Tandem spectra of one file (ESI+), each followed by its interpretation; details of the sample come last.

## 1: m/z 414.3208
88.1130 ... 11; 89.0610 ... 6; 121.0663 ... 15; 133.0845 ... 10; 165.0908 ... 18 C10H13O2+; 209.1178 ... 10 C12H17O3+; 247.1396 ... 11; 247.2051 ... 7; 271.1526 ... 83 C14H23O5+; 291.2275 ... 9; 397.1893 ... 9; 397.2090 ... 15; 397.2971 ... 100 C23H41O5+; 414.3150 ... 27
What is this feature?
[M+NH4]+ of C23H40O5; a weak lead is CCCCCCC(C)(C)c1ccc(OCCOCCOCCOCCO)cc1 or something close to it. Confidence 0.51. RT = 1.6 min.
Candidates for C23H40O5 [M+NH4]+, with the chance of each: 0.41 CCCCCCC(C)(C)c1ccc(OCCOCCOCCOCCO)cc1 | 0.10 nonoxynol 4, CCCCCCCCCc1ccc(OCCOCCOCCOCCO)cc1 | 0.49 not listed

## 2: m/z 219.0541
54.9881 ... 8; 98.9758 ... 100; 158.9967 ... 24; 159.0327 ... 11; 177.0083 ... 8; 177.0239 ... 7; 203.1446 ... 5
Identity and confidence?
Reads as metal adduct ion. Confidence 0.60. RT = 1.6 min

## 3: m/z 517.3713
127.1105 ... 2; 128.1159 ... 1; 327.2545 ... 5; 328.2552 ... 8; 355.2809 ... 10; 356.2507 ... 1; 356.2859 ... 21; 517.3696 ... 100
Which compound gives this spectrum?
The ion is C26H54NaO8+. Another ion of the same compound would help confirm this. RT = 1.7 min

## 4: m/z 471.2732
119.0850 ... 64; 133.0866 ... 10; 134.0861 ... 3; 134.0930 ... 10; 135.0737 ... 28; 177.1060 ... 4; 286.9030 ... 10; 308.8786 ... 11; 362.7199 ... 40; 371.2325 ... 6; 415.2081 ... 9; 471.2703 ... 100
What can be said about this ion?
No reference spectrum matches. No formula scored well. By mass alone: 133.0866 C6H13O3+, 119.0850 C9H11+. Often a marker: 133.0866 (polyethylene glycol unit); isomers are possible. RT = 1.7 min

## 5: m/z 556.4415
89.0600 ... 5 C4H9O2+; 133.0856 ... 11 C6H13O3+; 177.1117 ... 5 C8H17O4+; 283.1768 ... 2 C12H27O7+; 327.2030 ... 2 C14H31O8+; 371.2274 ... 40 C16H35O9+; 539.4159 ... 7 C28H59O9+; 556.4410 ... 100 precursor
Which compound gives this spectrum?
[M+NH4]+ of C28H58O9; probably Octaethylene glycol monododecyl ether, CCCCCCCCCCCCOCCOCCOCCOCCOCCOCCOCCOCCO or a near isomer. Class: Organooxygen compounds. Confidence 0.71. RT = 1.7 min.
Candidates for C28H58O9 [M+NH4]+, with the chance of each: 0.71 Octaethylene glycol monododecyl ether, CCCCCCCCCCCCOCCOCCOCCOCCOCCOCCOCCOCCO | 0.29 not listed

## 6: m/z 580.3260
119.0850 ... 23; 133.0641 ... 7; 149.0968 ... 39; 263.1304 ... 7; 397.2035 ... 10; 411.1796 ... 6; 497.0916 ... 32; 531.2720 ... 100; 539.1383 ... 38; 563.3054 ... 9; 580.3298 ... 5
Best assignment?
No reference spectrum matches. No formula scored well. By mass alone: 149.0968 C10H13O+, 119.0850 C9H11+. RT = 1.7 min

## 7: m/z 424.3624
89.0605 ... 18; 133.0861 ... 27; 177.1126 ... 7; 239.1496 ... 100 C10H23O6+; 407.3387 ... 43 C22H47O6+; 424.3657 ... 59 precursor
What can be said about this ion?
[M+NH4]+ of C22H46O6; probably Laureth-5, CCCCCCCCCCCCOCCOCCOCCOCCOCCO or a near isomer. Class: Organooxygen compounds. Confidence 0.78. RT = 1.7 min.
Candidates for C22H46O6 [M+NH4]+, with the chance of each: 0.78 Laureth-5, CCCCCCCCCCCCOCCOCCOCCOCCOCCO | 0.04 CCCCCCCCCCC(C)OCCOCCOCCOCCOCCO | 0.18 not listed

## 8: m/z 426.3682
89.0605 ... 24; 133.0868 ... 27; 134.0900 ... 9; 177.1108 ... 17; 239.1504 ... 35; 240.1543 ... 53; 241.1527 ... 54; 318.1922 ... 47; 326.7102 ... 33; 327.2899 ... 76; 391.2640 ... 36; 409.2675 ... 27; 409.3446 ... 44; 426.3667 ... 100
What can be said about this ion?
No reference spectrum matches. No formula scored well. By mass alone: 133.0868 C6H13O3+, 89.0605 C4H9O2+. Often a marker: 133.0868 (polyethylene glycol unit), 89.0605 (polyethylene glycol unit); isomers are possible. RT = 1.7 min

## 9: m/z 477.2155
117.0106 ... 7; 147.0204 ... 6 C5H8O3P+; 165.0306 ... 17 C5H10O4P+; 183.0410 ... 28; 229.0027 ... 63 C5H11O6P2+; 379.1065 ... 15 C15H25O7P2+; 417.1612 ... 4 C19H31O6P2+; 435.1696 ... 100 C19H33O7P2+; 477.2167 ... 51 precursor
Annotation?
Ion formula probably C22H39O7P2+. Class: Benzene and substituted derivatives. Confidence 0.74. RT = 1.7 min

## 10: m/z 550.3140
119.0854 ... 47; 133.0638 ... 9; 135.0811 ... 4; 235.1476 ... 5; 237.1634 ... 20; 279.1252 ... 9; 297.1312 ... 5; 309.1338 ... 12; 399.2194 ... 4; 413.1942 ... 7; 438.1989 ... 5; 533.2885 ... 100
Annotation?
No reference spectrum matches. Candidate ion formulas, none certain: C28H44N3O8+ 0.13. Losses from the precursor: NH3 to 533.2885. By mass alone: 119.0854 C9H11+. RT = 1.8 min

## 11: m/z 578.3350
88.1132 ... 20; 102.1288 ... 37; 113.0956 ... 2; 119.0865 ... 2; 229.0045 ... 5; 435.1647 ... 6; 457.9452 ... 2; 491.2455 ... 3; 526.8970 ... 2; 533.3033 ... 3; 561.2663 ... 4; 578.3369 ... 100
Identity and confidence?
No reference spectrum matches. No formula scored well. By mass alone: 119.0865 C9H11+, 102.1288 C6H16N+. RT = 1.8 min

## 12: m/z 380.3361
89.0605 ... 20; 133.0857 ... 20; 151.0960 ... 4 C6H15O4+; 177.1123 ... 5; 195.1226 ... 100 C8H19O5+; 363.3107 ... 64 C20H43O5+; 380.3376 ... 30 precursor
Annotation?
[M+NH4]+ of C20H42O5; probably 3,6,9,12-Tetraoxatetracosan-1-ol, CCCCCCCCCCCCOCCOCCOCCOCCO or a near isomer. Class: Organooxygen compounds. Confidence 0.79. RT = 1.8 min.
Candidates for C20H42O5 [M+NH4]+, with the chance of each: 0.79 3,6,9,12-Tetraoxatetracosan-1-ol, CCCCCCCCCCCCOCCOCCOCCOCCO | 0.04 2-[2-[2-[2-(3-methylundecoxy)ethoxy]ethoxy]ethoxy]ethanol, CCCCCCCCC(C)CCOCCOCCOCCOCCO | 0.17 not listed

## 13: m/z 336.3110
89.0607 ... 24; 133.0864 ... 10; 151.0957 ... 100 C6H15O4+; 319.2846 ... 32 C18H39O4+; 336.3106 ... 22 precursor
Which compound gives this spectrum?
[M+NH4]+ of C18H38O4; probably Triethylene Glycol Monododecyl Ether, CCCCCCCCCCCCOCCOCCOCCO or a near isomer. Class: Organooxygen compounds. Confidence 0.70. RT = 1.9 min.
Candidates for C18H38O4 [M+NH4]+, with the chance of each: 0.70 Triethylene Glycol Monododecyl Ether, CCCCCCCCCCCCOCCOCCOCCO | 0.06 2-[2-[2-(10-methylundecoxy)ethoxy]ethoxy]ethanol, CC(C)CCCCCCCCCOCCOCCOCCO | 0.05 2-[2-[2-(3-methylundecoxy)ethoxy]ethoxy]ethanol, CCCCCCCCC(C)CCOCCOCCOCCO | 0.04 2-[2-[2-(9-methylundecoxy)ethoxy]ethoxy]ethanol, CCC(C)CCCCCCCCOCCOCCOCCO | 0.03 2-[2-[2-(5-methylundecoxy)ethoxy]ethoxy]ethanol, CCCCCCC(C)CCCCOCCOCCOCCO | 0.12 not listed

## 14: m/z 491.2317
117.0097 ... 5; 147.0199 ... 4 C5H8O3P+; 165.0306 ... 9 C5H10O4P+; 183.0407 ... 16; 229.0019 ... 42 C5H11O6P2+; 379.1075 ... 9 C15H25O7P2+; 435.1689 ... 100 C19H33O7P2+; 491.2357 ... 13 precursor
What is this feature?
Ion formula probably C23H41O7P2+. Class: Benzene and substituted derivatives. Confidence 0.59. RT = 1.9 min

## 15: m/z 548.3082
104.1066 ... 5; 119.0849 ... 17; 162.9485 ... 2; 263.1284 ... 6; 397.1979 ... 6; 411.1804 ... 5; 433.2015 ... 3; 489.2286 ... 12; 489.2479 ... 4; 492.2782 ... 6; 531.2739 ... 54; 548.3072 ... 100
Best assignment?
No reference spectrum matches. No formula scored well. By mass alone: 119.0849 C9H11+, 104.1066 C5H14NO+. RT = 2.0 min

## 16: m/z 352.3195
55.0565 ... 3; 67.0565 ... 5; 81.0709 ... 5 C6H9+; 95.0887 ... 8; 109.1022 ... 6 C8H13+; 123.1153 ... 3; 133.1010 ... 4 C10H13+; 135.1184 ... 4; 137.1327 ... 3 C10H17+; 147.1153 ... 4; 173.1310 ... 4; 317.2862 ... 10 C22H37O+; 335.2942 ... 61 C22H39O2+; 352.3209 ... 100 precursor
What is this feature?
Ion formula probably C22H42NO2+. A better scan would help confirm this. Confidence 0.89. RT = 2.1 min

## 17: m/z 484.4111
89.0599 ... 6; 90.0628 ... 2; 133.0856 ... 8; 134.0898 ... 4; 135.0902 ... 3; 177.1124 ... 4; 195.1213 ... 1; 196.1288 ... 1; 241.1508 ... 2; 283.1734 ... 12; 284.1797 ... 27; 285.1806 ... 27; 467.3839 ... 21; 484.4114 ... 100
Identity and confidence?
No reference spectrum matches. No formula scored well. Losses from the precursor: NH3 to 467.3839. By mass alone: 89.0599 C4H9O2+. Often a marker: 89.0599 (polyethylene glycol unit); isomers are possible. RT = 2.1 min

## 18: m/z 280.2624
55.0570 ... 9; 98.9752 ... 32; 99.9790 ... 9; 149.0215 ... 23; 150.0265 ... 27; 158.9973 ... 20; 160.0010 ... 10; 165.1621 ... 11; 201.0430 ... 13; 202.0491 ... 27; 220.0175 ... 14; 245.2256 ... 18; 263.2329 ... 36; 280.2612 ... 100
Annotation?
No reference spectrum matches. No formula scored well. Losses from the precursor: H2O + NH3 to 245.2256. RT = 2.1 min

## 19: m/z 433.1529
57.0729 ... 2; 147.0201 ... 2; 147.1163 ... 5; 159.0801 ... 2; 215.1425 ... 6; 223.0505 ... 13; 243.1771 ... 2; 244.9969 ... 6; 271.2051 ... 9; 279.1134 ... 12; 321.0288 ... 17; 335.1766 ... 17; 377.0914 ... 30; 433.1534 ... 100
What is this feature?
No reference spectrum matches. Candidate ion formulas, none certain: C24H27NaO4P+ 0.09. Losses from the precursor: C4H8 to 377.0914, H3PO4 to 335.1766. By mass alone: 147.1163 C11H15+. RT = 2.1 min

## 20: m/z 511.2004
184.0722 ... 6; 455.1343 ... 72 C19H30NaO7P2+; 473.1397 ... 5; 493.3469 ... 3; 511.1967 ... 100 precursor
Which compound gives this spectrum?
Ion formula probably C23H38NaO7P2+. Another ion of the same compound would help confirm this. Confidence 0.71. RT = 2.1 min

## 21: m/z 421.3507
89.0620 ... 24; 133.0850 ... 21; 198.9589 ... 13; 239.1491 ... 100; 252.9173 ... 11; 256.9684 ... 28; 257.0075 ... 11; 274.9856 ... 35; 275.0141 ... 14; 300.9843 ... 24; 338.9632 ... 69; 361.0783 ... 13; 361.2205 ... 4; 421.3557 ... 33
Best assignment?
The ion is C23H49O6+. A better scan would help confirm this. RT = 2.2 min

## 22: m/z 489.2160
147.0198 ... 14 C5H8O3P+; 321.0298 ... 32 C11H15O7P2+; 327.2465 ... 5; 328.2562 ... 8; 377.0917 ... 86 C15H23O7P2+; 433.1513 ... 100 C19H31O7P2+; 489.2136 ... 56 precursor
Which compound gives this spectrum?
Ion formula probably C23H39O7P2+. Another ion of the same compound would help confirm this. Confidence 0.80. RT = 2.2 min

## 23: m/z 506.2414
147.0194 ... 8; 223.0510 ... 4; 271.2046 ... 4 C19H27O+; 279.1147 ... 6 C15H20O3P+; 321.0288 ... 36 C11H15O7P2+; 335.1765 ... 12; 377.0905 ... 92 C15H23O7P2+; 433.1537 ... 100 C19H31O7P2+; 489.2165 ... 74 C23H39O7P2+; 506.2420 ... 18 precursor
Identity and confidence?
C23H42NO7P2+; most likely C23H38O7P2 as [M+NH4]+. No structure assigned. Confidence 0.81. RT = 2.2 min.
Candidates for C23H38O7P2 [M+NH4]+, with the chance of each: 0.18 CC(C)(C)c1cc(C(C)(C)C)c(OP2OCC3(CO2)COP(=O)(O)OC3)c(C(C)(C)C)c1 (in silico) | 0.82 not listed

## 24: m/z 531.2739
119.0854 ... 63 C9H11+; 133.0645 ... 12 C9H9O+; 235.1484 ... 3 C18H19+; 263.1272 ... 4 C15H19O4+; 307.1176 ... 5 C16H19O6+; 397.2009 ... 8 C24H29O5+; 411.1789 ... 6 C24H27O6+; 531.2735 ... 100 precursor
What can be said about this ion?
Ion formula probably C33H39O6+. Another ion of the same compound would help confirm this. Confidence 0.88. RT = 2.2 min

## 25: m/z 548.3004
119.0856 ... 78 C9H11+; 133.0647 ... 23 C9H9O+; 135.0800 ... 4 C9H11O+; 235.1470 ... 6 C18H19+; 243.1005 ... 4 C15H15O3+; 263.1274 ... 35 C15H19O4+; 307.1169 ... 11 C16H19O6+; 397.2004 ... 30 C24H29O5+; 411.1796 ... 18 C24H27O6+; 531.2718 ... 100 C33H39O6+; 548.2990 ... 24 precursor
What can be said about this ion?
C33H42NO6+; most likely C33H38O6 as [M+NH4]+. No structure assigned. Confidence 0.90. RT = 2.2 min

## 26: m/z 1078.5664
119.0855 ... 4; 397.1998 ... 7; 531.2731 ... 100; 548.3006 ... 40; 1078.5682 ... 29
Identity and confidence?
Ion formula probably C66H80NO12+. Another ion of the same compound would help confirm this. Much of the strong signal is not assigned to this ion. RT = 2.2 min

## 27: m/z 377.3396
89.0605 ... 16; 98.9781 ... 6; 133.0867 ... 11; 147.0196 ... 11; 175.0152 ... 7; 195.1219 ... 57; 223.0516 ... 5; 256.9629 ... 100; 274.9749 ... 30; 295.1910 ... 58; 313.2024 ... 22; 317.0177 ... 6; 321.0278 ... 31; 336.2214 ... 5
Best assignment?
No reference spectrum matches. No formula scored well. By mass alone: 133.0867 C6H13O3+, 89.0605 C4H9O2+. Often a marker: 89.0605 (polyethylene glycol unit); isomers are possible. RT = 2.2 min

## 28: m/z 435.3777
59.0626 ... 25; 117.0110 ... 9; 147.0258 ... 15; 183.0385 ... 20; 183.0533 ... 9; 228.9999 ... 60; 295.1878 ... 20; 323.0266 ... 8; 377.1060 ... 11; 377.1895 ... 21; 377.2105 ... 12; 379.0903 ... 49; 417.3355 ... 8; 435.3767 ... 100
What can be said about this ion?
Ion formula probably C23H51N2O5+. Another ion of the same compound would help confirm this. RT = 2.2 min

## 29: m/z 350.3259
89.0605 ... 26; 133.0856 ... 8; 151.0968 ... 100 C6H15O4+; 333.2996 ... 32 C19H41O4+; 350.3271 ... 20 precursor
What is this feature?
[M+NH4]+ of C19H40O4; a weak lead is 2-[2-(2-tridecoxyethoxy)ethoxy]ethanol, CCCCCCCCCCCCCOCCOCCOCCO or something close to it. Class: Organooxygen compounds. Confidence 0.51. RT = 2.3 min.
Candidates for C19H40O4 [M+NH4]+, with the chance of each: 0.51 2-[2-(2-tridecoxyethoxy)ethoxy]ethanol, CCCCCCCCCCCCCOCCOCCOCCO | 0.49 not listed

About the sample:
Method: positive mode
Run type: pooled QC
Data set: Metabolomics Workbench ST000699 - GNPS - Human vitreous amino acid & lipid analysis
